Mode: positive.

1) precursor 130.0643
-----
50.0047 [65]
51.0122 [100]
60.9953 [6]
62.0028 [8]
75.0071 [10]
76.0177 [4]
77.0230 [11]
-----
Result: Best ion formula, uncertain: C9H8N+. Possibly formed in the source. Some main peaks are unassigned, so the spectrum may be mixed. Observed at 53 s.

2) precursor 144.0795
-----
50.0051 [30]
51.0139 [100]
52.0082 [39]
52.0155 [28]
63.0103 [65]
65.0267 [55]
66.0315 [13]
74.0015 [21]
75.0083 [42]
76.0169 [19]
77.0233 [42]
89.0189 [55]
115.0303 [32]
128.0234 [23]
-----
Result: Best ion formula, uncertain: C10H10N+. A better scan would help confirm this. Some main peaks are unassigned, so the spectrum may be mixed. Observed at 54 s.

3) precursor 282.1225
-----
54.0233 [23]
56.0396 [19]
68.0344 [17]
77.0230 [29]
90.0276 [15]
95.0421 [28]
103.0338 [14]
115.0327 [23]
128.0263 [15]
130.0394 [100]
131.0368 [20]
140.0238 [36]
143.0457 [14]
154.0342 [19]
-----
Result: The ion is C16H16N3O2+. A better scan would help confirm this. Observed at 54 s.

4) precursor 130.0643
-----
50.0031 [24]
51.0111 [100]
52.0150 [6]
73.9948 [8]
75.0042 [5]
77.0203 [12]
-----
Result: Likely Quinoline, c1ccc2ncccc2c1 (C9H7N, [M+H]+). Estimated probability 0.74. Observed at 55 s.
Chance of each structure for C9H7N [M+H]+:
Quinoline, c1ccc2ncccc2c1 0.74
Isoquinoline, c1ccc2cnccc2c1 0.06
something else 0.20
Peak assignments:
50.0031 = C3N+

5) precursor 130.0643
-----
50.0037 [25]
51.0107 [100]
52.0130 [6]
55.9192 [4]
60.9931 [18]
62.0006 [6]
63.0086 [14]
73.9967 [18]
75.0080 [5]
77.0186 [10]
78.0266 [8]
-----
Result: Likely Quinoline, c1ccc2ncccc2c1 (C9H7N, [M+H]+). Estimated probability 0.73. Observed at 55 s.
Chance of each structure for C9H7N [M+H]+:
Quinoline, c1ccc2ncccc2c1 0.73
Isoquinoline, c1ccc2cnccc2c1 0.06
something else 0.21
Peak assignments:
50.0037 = C3N+

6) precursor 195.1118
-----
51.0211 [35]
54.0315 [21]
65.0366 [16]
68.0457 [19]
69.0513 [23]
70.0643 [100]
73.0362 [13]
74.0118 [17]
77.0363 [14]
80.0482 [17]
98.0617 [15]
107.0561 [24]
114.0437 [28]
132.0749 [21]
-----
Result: Best ion formula, uncertain: C10H15N2O2+. Some main peaks are unassigned, so the spectrum may be mixed. Observed at 56 s.

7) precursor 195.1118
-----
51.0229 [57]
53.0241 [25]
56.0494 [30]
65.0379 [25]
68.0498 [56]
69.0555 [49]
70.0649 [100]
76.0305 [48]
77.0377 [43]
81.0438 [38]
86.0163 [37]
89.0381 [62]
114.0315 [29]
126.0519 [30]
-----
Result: Best ion formula, uncertain: C10H15N2O2+. Estimated probability 0.57. Observed at 57 s.
Peak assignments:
51.0229 = C4H3+
56.0494 = C3H6N+
65.0379 = C5H5+
68.0498 = C4H6N+
70.0649 = C4H8N+
77.0377 = C6H5+
81.0438 = C4H5N2+
89.0381 = C7H5+

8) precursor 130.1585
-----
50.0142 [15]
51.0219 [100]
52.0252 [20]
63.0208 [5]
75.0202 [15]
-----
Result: The ion is C8H20N+. A better scan would help confirm this. Observed at 61 s.

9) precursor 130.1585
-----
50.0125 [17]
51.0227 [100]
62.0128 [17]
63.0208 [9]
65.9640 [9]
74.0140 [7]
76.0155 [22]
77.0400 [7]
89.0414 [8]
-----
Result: The ion is C8H20N+. A better scan would help confirm this. Observed at 61 s.

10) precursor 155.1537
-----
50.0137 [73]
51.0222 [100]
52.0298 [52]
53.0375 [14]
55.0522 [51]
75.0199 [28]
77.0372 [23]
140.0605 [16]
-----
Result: Likely formula C9H18N2 ([M+H]+, ion C9H19N2+). Estimated probability 0.76. Observed at 61 s.
Peak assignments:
51.0222 = C4H3+
53.0375 = C4H5+
77.0372 = C6H5+

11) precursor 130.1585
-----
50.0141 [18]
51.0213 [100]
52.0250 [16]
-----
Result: The ion is C8H20N+. Some main peaks are unassigned, so the spectrum may be mixed. Observed at 62 s.

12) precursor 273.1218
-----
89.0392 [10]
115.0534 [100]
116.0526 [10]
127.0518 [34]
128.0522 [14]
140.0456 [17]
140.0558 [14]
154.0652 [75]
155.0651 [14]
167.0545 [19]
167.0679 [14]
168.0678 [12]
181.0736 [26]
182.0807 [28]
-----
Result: Likely formula C15H16N2O3 ([M+H]+, ion C15H17N2O3+). Estimated probability 0.89. Observed at 63 s.
Chance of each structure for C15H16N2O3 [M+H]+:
OCC(O)C(O)Cc1nccc2c1[nH]c1ccccc12 (in silico) 0.11
4-(9H-Pyrido[3,4-b]indol-1-yl)-1,2,4-butanetriol, OCC(O)CC(O)c1nccc2c1[nH]c1ccccc12 0.03
something else 0.86
Peak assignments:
89.0392 = C7H5+
115.0534 = C9H7+
154.0652 = C11H8N+
181.0736 = C12H9N2+
182.0807 = C9H12NO3+

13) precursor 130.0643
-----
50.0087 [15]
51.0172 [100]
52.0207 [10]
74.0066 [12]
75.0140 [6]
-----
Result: Best ion formula, uncertain: C9H8N+. Some main peaks are unassigned, so the spectrum may be mixed. Observed at 64 s.

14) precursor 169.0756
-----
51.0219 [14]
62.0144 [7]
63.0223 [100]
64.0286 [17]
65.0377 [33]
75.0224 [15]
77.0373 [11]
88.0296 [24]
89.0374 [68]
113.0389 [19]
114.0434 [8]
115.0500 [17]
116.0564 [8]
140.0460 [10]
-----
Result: Tentatively Norharman, c1ccc2c(c1)[nH]c1cnccc12 (C11H8N2, [M+H]+). Estimated probability 0.53. Observed at 66 s.
Chance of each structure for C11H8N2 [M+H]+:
Norharman, c1ccc2c(c1)[nH]c1cnccc12 0.53
C1=Cc2c[nH]c3cccc(c23)C=N1 0.04
something else 0.43
Peak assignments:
51.0219 = C4H3+
63.0223 = C5H3+
65.0377 = C5H5+
77.0373 = C6H5+
89.0374 = C7H5+
113.0389 = C9H5+

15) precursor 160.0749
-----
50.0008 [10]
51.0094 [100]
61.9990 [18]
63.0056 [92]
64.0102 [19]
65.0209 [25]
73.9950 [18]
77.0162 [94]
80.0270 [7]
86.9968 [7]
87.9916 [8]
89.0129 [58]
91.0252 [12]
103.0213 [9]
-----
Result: The ion is C10H10NO+. A better scan would help confirm this. Some main peaks are unassigned, so the spectrum may be mixed. Observed at 66 s.

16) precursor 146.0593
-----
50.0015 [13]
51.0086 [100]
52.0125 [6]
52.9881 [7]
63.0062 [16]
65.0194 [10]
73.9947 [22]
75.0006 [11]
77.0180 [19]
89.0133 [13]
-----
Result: Best ion formula, uncertain: C9H8NO+. Estimated probability 0.53. Observed at 66 s.
Peak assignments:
50.0015 = C3N+

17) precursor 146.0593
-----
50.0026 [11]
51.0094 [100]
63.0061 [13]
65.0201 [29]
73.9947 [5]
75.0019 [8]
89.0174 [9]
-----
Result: Best ion formula, uncertain: C9H8NO+. Estimated probability 0.53. Observed at 67 s.
Peak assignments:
50.0026 = C3N+

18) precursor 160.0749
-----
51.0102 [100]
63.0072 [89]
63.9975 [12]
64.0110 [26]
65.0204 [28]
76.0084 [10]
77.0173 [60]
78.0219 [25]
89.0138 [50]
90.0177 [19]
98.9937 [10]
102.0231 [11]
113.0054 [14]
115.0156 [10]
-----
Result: The ion is C10H10NO+. A better scan would help confirm this. Some main peaks are unassigned, so the spectrum may be mixed. Observed at 67 s.

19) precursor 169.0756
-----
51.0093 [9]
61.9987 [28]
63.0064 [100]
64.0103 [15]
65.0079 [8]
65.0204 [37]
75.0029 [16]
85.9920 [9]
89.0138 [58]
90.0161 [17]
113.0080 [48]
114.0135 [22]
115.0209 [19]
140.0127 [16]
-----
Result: The ion is C11H9N2+. A better scan would help confirm this. Some main peaks are unassigned, so the spectrum may be mixed. Observed at 67 s.

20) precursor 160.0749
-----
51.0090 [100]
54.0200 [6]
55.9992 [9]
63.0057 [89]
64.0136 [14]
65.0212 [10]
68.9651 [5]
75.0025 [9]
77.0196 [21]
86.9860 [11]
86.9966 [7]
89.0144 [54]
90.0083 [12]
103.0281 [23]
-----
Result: The ion is C10H10NO+. A better scan would help confirm this. Some main peaks are unassigned, so the spectrum may be mixed. Observed at 67 s.

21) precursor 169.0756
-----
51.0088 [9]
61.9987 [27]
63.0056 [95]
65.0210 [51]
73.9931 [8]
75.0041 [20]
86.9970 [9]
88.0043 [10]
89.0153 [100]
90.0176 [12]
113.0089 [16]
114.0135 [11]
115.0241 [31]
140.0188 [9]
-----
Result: The ion is C11H9N2+. A better scan would help confirm this. Some main peaks are unassigned, so the spectrum may be mixed. Observed at 67 s.

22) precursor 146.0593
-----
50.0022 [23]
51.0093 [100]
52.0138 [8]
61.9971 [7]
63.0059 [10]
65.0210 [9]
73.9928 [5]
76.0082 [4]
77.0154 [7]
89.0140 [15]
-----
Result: Best ion formula, uncertain: C9H8NO+. Estimated probability 0.53. Observed at 68 s.
Peak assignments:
50.0022 = C3N+

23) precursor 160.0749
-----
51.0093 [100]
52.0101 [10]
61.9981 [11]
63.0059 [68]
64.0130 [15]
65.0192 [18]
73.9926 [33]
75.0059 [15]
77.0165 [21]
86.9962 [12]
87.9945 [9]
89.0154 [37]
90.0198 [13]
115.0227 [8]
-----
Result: The ion is C10H10NO+. A better scan would help confirm this. Some main peaks are unassigned, so the spectrum may be mixed. Observed at 68 s.

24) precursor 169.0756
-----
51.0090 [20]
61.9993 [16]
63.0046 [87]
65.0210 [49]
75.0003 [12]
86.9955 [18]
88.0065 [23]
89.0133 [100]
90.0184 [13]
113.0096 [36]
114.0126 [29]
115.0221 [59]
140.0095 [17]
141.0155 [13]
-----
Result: The ion is C11H9N2+. A better scan would help confirm this. Some main peaks are unassigned, so the spectrum may be mixed. Observed at 68 s.

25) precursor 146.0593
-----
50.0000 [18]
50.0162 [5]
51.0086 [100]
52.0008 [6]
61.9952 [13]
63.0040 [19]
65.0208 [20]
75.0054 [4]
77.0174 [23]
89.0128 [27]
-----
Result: Best ion formula, uncertain: C9H8NO+. Some main peaks are unassigned, so the spectrum may be mixed. Observed at 68 s.

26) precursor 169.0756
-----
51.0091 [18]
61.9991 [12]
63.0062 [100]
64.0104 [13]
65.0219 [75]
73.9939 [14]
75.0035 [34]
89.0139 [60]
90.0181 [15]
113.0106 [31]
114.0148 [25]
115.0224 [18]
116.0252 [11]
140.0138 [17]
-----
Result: The ion is C11H9N2+. A better scan would help confirm this. Some main peaks are unassigned, so the spectrum may be mixed. Observed at 68 s.

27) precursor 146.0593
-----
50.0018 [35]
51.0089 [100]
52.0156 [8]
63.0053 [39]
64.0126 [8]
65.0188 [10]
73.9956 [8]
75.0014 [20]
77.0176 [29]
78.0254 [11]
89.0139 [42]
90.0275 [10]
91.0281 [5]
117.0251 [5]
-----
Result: Best ion formula, uncertain: C9H8NO+. Some main peaks are unassigned, so the spectrum may be mixed. Observed at 68 s.

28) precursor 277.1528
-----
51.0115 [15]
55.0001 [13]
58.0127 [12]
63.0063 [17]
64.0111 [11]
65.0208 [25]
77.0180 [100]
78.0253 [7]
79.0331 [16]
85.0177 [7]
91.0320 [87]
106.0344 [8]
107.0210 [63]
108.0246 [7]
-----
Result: The ion is C15H21N2O3+. A better scan would help confirm this. Some main peaks are unassigned, so the spectrum may be mixed. Observed at 68 s.

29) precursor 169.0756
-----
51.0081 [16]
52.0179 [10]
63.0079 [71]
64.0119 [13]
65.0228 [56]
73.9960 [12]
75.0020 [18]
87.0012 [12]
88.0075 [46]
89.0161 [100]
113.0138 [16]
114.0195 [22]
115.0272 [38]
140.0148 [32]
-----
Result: The ion is C11H9N2+. A better scan would help confirm this. Some main peaks are unassigned, so the spectrum may be mixed. Observed at 69 s.

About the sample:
Organism or sample type: Antarctic bacteria
Mass spectrometer: Agilent QTOF
Preparation in this study: In situ ethyl acetate extraction of 7-day cultures at 15 °C, dried, resuspended in methanol; 1 µL on Zorbax C8 RRHD column, water/acetonitrile gradient, Agilent QTOF MS/MS at 20 eV.
Study: Genomic and metabolomic analysis of Antarctic bacteria revealed culture and elicitation conditions for the production of antimicrobial compounds
